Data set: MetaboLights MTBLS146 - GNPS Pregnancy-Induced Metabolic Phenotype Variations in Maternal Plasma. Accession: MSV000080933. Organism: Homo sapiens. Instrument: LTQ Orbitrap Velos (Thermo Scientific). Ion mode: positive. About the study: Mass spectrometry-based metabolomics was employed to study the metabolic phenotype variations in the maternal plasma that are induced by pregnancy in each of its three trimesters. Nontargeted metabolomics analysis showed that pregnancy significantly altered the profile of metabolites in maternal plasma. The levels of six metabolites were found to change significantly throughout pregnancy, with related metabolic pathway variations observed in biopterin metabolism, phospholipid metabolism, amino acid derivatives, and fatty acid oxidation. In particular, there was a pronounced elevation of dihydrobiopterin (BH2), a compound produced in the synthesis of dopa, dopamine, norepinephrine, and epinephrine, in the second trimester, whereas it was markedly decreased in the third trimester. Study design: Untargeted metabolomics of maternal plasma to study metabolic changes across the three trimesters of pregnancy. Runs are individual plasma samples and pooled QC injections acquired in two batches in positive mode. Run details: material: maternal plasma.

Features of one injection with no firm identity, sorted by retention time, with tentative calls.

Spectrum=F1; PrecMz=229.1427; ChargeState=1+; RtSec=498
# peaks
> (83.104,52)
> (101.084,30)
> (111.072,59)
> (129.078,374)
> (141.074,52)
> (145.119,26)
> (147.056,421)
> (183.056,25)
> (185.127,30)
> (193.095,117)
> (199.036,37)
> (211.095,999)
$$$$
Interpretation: Best ion formula, uncertain: C12H21O4+. A better scan would help confirm this. Much of the strong signal is not assigned to this ion.

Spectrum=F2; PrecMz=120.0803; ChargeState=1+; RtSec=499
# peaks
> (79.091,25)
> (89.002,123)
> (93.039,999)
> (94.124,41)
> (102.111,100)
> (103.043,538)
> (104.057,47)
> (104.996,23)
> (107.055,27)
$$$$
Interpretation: Best ion formula, uncertain: C8H10N+. A better scan would help confirm this. Much of the strong signal is not assigned to this ion.

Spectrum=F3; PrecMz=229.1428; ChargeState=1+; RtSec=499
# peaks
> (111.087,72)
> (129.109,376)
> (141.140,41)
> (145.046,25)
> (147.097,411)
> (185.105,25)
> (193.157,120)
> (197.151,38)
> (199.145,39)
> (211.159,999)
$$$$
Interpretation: Composition C12H21O4+; not identified further. A better scan would help confirm this. Much of the strong signal is not assigned to this ion.
